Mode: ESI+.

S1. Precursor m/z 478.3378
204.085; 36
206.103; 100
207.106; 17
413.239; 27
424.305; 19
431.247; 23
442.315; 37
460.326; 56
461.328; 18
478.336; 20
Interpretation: Mass differences fit 2 H2O to 442.315, 3 H2O to 424.305. Formula candidates: C24H48NO8+ (35% of fragment height). If right, neutral C24H47NO8, [M+H]+. Assuming C24H48NO8+: peaks explained: 442.315 C24H44NO6+, 424.305 C24H42NO5+, 206.103 C8H16NO5+. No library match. Elutes at 235 s.

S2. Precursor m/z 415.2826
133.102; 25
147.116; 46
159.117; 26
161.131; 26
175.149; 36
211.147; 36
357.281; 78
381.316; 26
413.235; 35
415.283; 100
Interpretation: Ion formula C24H40NaO4+; adduct and structure open. Class: Steroids and steroid derivatives. Confidence 0.92. Elutes at 237 s.
Peak assignments: 415.283: C24H40NaO4+ (precursor); 211.147: C16H19+; 175.149: C13H19+; 159.117: C12H15+; 147.116: C11H15+

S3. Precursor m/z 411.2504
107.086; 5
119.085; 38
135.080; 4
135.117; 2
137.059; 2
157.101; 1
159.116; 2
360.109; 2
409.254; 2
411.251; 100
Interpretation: Best ion formula, uncertain: C24H36NaO4+. This scan alone may not settle the call. Confidence 0.74. Elutes at 246 s.
Peak assignments: 411.251: C24H36NaO4+ (precursor); 159.116: C12H15+; 135.117: C10H15+; 135.080: C9H11O+; 119.085: C9H11+; 107.086: C8H11+

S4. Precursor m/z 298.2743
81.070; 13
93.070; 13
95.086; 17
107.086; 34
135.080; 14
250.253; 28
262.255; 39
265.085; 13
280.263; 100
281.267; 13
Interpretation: A weak lead: SPB 18:2;O2, C18H35NO2, [M+H]+. Confidence 0.56. Elutes at 247 s.
Peak assignments: 280.263: C18H34NO+ (H2O lost); 250.253: C17H32N+ (CH4O2 lost); 135.080: C9H11O+; 107.086: C8H11+; 95.086: C7H11+; 93.070: C7H9+; 81.070: C6H9+

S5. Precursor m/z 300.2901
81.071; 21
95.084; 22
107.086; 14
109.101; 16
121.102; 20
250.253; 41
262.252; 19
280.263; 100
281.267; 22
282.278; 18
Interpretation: Ion formula C18H38NO2+; adduct and structure open. Confidence 1.00. Elutes at 257 s.
Peak assignments: 282.278: C18H36NO+ (H2O lost); 250.253: C17H32N+ (CH6O2 lost); 121.102: C9H13+; 109.101: C8H13+; 107.086: C8H11+; 81.071: C6H9+

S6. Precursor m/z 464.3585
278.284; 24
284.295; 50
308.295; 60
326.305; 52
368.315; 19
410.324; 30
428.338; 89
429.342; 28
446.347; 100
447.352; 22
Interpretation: C24H50NO7+; most likely C24H49NO7 as [M+H]+. No structure assigned. This scan alone may not settle the call. Confidence 0.83. Elutes at 265 s.
Structure candidates for C24H49NO7 [M+H]+, most likely first: CCCCCCCCCCCCCCCC(O)C(N)C(O)C1OC(CO)C(O)C(O)C1O, p=0.25; not listed, p=0.75
Peak assignments: 446.347: C24H48NO6+ (H2O lost); 428.338: C24H46NO5+ (2 H2O lost); 326.305: C20H40NO2+; 284.295: C18H38NO+

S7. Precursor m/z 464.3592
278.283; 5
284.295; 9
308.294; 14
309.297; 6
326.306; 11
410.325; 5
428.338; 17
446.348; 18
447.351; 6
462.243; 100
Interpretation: Mass differences fit H2O to 446.348, 2 H2O to 428.338. No formula scored well. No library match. Elutes at 269 s.

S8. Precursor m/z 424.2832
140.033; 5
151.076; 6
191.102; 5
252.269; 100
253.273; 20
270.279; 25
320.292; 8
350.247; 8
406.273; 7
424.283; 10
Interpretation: C20H43NO6P+; most likely C20H42NO6P as [M+H]+. No structure assigned. Class: Glycerophospholipids. Confidence 0.87. Elutes at 278 s.
Peak assignments: 424.283: C20H43NO6P+ (precursor); 406.273: C20H41NO5P+ (H2O lost); 270.279: C17H36NO+; 252.269: C17H34N+; 151.076: C9H11O2+; 140.033: C6H6NO3+

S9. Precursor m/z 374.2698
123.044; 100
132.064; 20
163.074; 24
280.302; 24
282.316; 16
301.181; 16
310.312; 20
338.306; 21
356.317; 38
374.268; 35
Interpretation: Ion formula C23H36NO3+; adduct and structure open. This scan alone may not settle the call. Elutes at 292 s.

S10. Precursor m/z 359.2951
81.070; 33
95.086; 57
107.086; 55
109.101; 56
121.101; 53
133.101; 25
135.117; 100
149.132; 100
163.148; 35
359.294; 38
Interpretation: Tentatively Lithocholic acid, CC(CCC(=O)O)C1CCC2C3CCC4CC(O)CCC4(C)C3CCC12C (C24H40O3, [M+H-H2O]+). Class: Steroids and steroid derivatives. Confidence 0.60. Elutes at 312 s.
Structure candidates for C24H40O3 [M+H-H2O]+, most likely first: Lithocholic acid, CC(CCC(=O)O)C1CCC2C3CCC4CC(O)CCC4(C)C3CCC12C, p=0.60; CC(CCC(=O)O)C1CCC2C3CCC4CCCC(O)C4(C)C3CCC12C, p=0.04; 7alpha-Hydroxy-5beta-cholan-24-oic Acid, CC(CCC(=O)O)C1CCC2C3C(O)CC4CCCCC4(C)C3CCC12C, p=0.03; not listed, p=0.33
Peak assignments: 359.294: C24H39O2+ (precursor); 163.148: C12H19+; 149.132: C11H17+; 135.117: C10H15+; 133.101: C10H13+; 121.101: C9H13+; 109.101: C8H13+; 107.086: C8H11+; 95.086: C7H11+; 81.070: C6H9+

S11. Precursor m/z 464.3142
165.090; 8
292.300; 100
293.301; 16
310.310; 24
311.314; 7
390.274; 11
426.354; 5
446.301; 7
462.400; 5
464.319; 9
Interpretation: [M+H]+ of LPE O-18:2, C23H46NO6P. This scan alone may not settle the call. Confidence 0.91. Elutes at 314 s.
Peak assignments: 464.319: C23H47NO6P+ (precursor); 310.310: C20H40NO+; 292.300: C20H38N+

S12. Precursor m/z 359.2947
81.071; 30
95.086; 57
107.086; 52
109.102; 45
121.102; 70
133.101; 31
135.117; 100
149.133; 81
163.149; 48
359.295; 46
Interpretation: Tentatively Lithocholic acid, CC(CCC(=O)O)C1CCC2C3CCC4CC(O)CCC4(C)C3CCC12C (C24H40O3, [M+H-H2O]+). Class: Steroids and steroid derivatives. Confidence 0.60. Elutes at 321 s.
Structure candidates for C24H40O3 [M+H-H2O]+, most likely first: Lithocholic acid, CC(CCC(=O)O)C1CCC2C3CCC4CC(O)CCC4(C)C3CCC12C, p=0.60; CC(CCC(=O)O)C1CCC2C3CCC4CCCC(O)C4(C)C3CCC12C, p=0.04; 7alpha-Hydroxy-5beta-cholan-24-oic Acid, CC(CCC(=O)O)C1CCC2C3C(O)CC4CCCCC4(C)C3CCC12C, p=0.03; not listed, p=0.33
Peak assignments: 359.295: C24H39O2+ (precursor); 163.149: C12H19+; 149.133: C11H17+; 135.117: C10H15+; 133.101: C10H13+; 121.102: C9H13+; 109.102: C8H13+; 107.086: C8H11+; 95.086: C7H11+; 81.071: C6H9+

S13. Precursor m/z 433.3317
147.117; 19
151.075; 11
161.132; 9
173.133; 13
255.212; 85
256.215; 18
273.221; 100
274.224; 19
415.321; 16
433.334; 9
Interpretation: Tentatively Barbourgenin, CC1C2C(CC3C4CCC5CC(O)CCC5(C)C4CCC32C)OC12CCC(CO)CO2 or a related isomer (C27H44O4, [M+H]+). Confidence 0.50. Elutes at 322 s.
Peak assignments: 433.334: C27H45O4+ (precursor); 415.321: C27H43O3+ (H2O lost); 273.221: C19H29O+; 255.212: C19H27+; 173.133: C13H17+; 161.132: C12H17+; 151.075: C9H11O2+; 147.117: C11H15+

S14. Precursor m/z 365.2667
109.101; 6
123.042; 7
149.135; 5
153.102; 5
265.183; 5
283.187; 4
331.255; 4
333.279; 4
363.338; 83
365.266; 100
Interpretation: Small ions: 153.102 C8H13N2O+, 109.101 C8H13+. No formula scored well. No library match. Elutes at 327 s.

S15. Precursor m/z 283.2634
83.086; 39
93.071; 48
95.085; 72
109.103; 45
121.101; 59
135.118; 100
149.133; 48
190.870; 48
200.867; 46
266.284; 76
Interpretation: Ion formula C18H35O2+; adduct and structure open. Elutes at 329 s.

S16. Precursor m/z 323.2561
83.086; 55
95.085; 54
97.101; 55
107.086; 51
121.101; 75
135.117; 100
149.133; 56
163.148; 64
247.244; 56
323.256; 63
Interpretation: Best ion formula, uncertain: C18H36NaO3+. Confidence 0.75. Elutes at 336 s.
Structure candidates for C18H36O3 [M+Na]+, most likely first: 18-hydroxyoctadecanoic acid, O=C(O)CCCCCCCCCCCCCCCCCO, p=0.24; 10(S)-Hydroxyoctadecanoic acid, CCCCCCCCC(O)CCCCCCCCC(=O)O, p=0.11; 9-hydroxy-octadecanoate, CCCCCCCCCC(O)CCCCCCCC(=O)O, p=0.04; 11-Hydroxystearic acid, CCCCCCCC(O)CCCCCCCCCC(=O)O, p=0.04; not listed, p=0.57
Peak assignments: 323.256: C18H36NaO3+ (precursor); 163.148: C12H19+; 149.133: C11H17+; 135.117: C10H15+; 121.101: C9H13+; 107.086: C8H11+; 97.101: C7H13+; 95.085: C7H11+; 83.086: C6H11+

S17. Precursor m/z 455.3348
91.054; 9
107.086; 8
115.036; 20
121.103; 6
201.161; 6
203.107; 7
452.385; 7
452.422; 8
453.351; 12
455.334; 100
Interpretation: Ion formula C24H48NaO6+; adduct and structure open. This scan alone may not settle the call. Elutes at 344 s.

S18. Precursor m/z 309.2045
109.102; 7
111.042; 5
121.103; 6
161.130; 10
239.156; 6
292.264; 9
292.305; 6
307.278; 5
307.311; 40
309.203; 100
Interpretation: Best ion formula, uncertain: C16H30NaO4+. This scan alone may not settle the call. Elutes at 346 s.

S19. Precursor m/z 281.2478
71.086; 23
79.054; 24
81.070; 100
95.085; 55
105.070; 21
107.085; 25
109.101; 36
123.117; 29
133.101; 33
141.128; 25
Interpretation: A weak lead: FA 18:1;O, C18H34O3, [M+H-H2O]+. Confidence 0.57. Elutes at 347 s.
Peak assignments: 141.128: C9H17O+; 133.101: C10H13+; 123.117: C9H15+; 109.101: C8H13+; 107.085: C8H11+; 105.070: C8H9+; 95.085: C7H11+; 81.070: C6H9+; 79.054: C6H7+; 71.086: C5H11+

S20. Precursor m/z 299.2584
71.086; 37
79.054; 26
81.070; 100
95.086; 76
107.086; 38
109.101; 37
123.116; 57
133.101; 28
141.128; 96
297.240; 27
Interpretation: Tentatively 10-Oxooctadecanoic acid, CCCCCCCCC(=O)CCCCCCCCC(=O)O (C18H34O3, [M+H]+). Class: Fatty Acyls. Confidence 0.65. Elutes at 348 s.
Structure candidates for C18H34O3 [M+H]+, most likely first: 10-Oxooctadecanoic acid, CCCCCCCCC(=O)CCCCCCCCC(=O)O, p=0.65; not listed, p=0.35
Peak assignments: 141.128: C9H17O+; 133.101: C10H13+; 123.116: C9H15+; 109.101: C8H13+; 107.086: C8H11+; 95.086: C7H11+; 81.070: C6H9+; 79.054: C6H7+; 71.086: C5H11+

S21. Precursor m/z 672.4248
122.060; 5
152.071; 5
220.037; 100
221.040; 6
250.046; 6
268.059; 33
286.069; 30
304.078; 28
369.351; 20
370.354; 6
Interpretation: Best ion formula, uncertain: C35H63NO9P+. Confidence 0.66. Elutes at 353 s.
Peak assignments: 369.351: C27H45+; 304.078: C8H19NO9P+; 286.069: C8H17NO8P+; 268.059: C8H15NO7P+; 220.037: C7H11NO5P+; 152.071: C8H10NO2+; 122.060: C7H8NO+

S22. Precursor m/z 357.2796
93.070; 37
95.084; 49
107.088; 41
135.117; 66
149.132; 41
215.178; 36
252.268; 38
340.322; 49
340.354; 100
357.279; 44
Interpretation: Best ion formula, uncertain: C24H37O2+. Much of the strong signal is not assigned to this ion. Elutes at 354 s.

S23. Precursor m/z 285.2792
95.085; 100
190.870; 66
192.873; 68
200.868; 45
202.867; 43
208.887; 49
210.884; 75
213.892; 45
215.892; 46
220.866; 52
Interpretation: Best ion formula, uncertain: C18H37O2+. Elutes at 355 s.

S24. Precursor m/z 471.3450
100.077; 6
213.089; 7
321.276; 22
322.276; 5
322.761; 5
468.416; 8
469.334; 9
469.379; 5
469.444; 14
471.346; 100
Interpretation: Best ion formula, uncertain: C28H48NaO4+. This scan alone may not settle the call. Elutes at 358 s.

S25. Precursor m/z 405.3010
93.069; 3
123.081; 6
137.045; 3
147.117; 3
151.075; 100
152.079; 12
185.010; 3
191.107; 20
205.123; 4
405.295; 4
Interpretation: Tentatively 11'-Carboxy-gamma-chromanol, Cc1c(O)cc2c(c1C)OC(C)(CCCC(C)CCCC(C)CCC(=O)O)CC2 or a related isomer (C25H40O4, [M+H]+). Confidence 0.66. Elutes at 365 s.
Structure candidates for C25H40O4 [M+H]+, most likely first: 11'-Carboxy-gamma-chromanol, Cc1c(O)cc2c(c1C)OC(C)(CCCC(C)CCCC(C)CCC(=O)O)CC2, p=0.66; not listed, p=0.34
Peak assignments: 191.107: C12H15O2+; 151.075: C9H11O2+; 123.081: C8H11O+

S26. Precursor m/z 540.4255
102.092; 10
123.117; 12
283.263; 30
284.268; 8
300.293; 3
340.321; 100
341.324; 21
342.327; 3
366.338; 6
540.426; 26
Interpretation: C31H58NO6+; most likely C31H57NO6 as [M+H]+. No structure assigned. Class: Fatty Acyls. Confidence 0.81. Elutes at 368 s.
Structure candidates for C31H57NO6 [M+H]+, most likely first: CCCCCCCCCCCCCCCC(=O)OCCN1C(C)(C)CC(OC(=O)CCC(=O)O)CC1(C)C (in silico), p=0.23; not listed, p=0.77
Peak assignments: 540.426: C31H58NO6+ (precursor); 340.321: C21H42NO2+; 283.263: C18H35O2+; 123.117: C9H15+; 102.092: C5H12NO+

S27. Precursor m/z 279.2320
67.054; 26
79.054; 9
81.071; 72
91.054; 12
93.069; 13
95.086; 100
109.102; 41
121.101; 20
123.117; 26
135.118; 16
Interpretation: Likely the lipid FA 18:3 (C18H30O2, [M+H]+). Confidence 0.81. Elutes at 368 s.
Peak assignments: 135.118: C10H15+; 123.117: C9H15+; 121.101: C9H13+; 109.102: C8H13+; 95.086: C7H11+; 93.069: C7H9+; 91.054: C7H7+; 81.071: C6H9+; 79.054: C6H7+; 67.054: C5H7+

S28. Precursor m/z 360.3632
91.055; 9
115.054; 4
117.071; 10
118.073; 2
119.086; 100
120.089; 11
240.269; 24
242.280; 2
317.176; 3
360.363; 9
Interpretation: Best ion formula, uncertain: C25H46N+. This scan alone may not settle the call. Confidence 0.75. Elutes at 372 s.
Peak assignments: 360.363: C25H46N+ (precursor); 240.269: C16H34N+; 119.086: C9H11+; 117.071: C9H9+

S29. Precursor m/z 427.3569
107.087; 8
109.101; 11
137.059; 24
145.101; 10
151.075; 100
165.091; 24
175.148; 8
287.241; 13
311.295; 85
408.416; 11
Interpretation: Best ion formula, uncertain: C29H47O2+. Another ion of the same compound would help confirm this. Confidence 0.76. Elutes at 375 s.
Peak assignments: 311.295: C20H39O2+; 175.148: C13H19+; 165.091: C10H13O2+; 151.075: C9H11O2+; 145.101: C11H13+; 137.059: C8H9O2+; 109.101: C8H13+

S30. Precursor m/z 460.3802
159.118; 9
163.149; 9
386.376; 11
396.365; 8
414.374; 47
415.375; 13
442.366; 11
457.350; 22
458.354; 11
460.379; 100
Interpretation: Mass differences fit CH2O2 to 414.374, CH2O2 + H2O to 396.365. No formula scored well. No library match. Elutes at 378 s.

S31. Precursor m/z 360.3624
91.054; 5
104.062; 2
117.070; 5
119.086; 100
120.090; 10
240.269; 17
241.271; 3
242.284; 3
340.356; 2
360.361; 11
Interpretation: Tentatively (4-ethylphenyl)methyl-dimethyl-tetradecylazanium, CCCCCCCCCCCCCC[N+](C)(C)Cc1ccc(CC)cc1 or a related isomer (C25H46N, [M]+). Class: Benzene and substituted derivatives. Confidence 0.62. Elutes at 383 s.
Structure candidates for C25H46N [M]+, most likely first: (4-ethylphenyl)methyl-dimethyl-tetradecylazanium, CCCCCCCCCCCCCC[N+](C)(C)Cc1ccc(CC)cc1, p=0.62; not listed, p=0.38
Peak assignments: 360.361: C25H46N+ (precursor); 240.269: C16H34N+; 119.086: C9H11+; 117.070: C9H9+; 91.054: C7H7+

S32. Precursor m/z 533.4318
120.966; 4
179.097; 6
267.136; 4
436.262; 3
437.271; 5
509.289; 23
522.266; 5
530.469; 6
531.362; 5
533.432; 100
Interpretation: No formula scored well. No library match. Elutes at 391 s.

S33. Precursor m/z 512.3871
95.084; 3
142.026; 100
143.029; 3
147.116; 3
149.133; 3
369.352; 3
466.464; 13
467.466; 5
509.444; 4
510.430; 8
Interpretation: C29H55NO4P+; most likely C29H54NO4P as [M+H]+. No structure assigned. Class: Steroids and steroid derivatives. Confidence 0.77. Elutes at 396 s.
Structure candidates for C29H54NO4P [M+H]+, most likely first: CC(C)CCCC(C)C1CCC2C3CCC4CC(OP(=O)(O)OCCN)CCC4(C)C3CCC12C (in silico), p=0.16; not listed, p=0.84
Peak assignments: 142.026: C2H9NO4P+

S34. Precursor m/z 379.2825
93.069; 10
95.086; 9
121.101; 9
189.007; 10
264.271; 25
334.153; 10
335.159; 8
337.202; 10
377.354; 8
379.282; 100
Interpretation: Ion formula C21H40NaO4+; adduct and structure open. Another ion of the same compound would help confirm this. Elutes at 397 s.
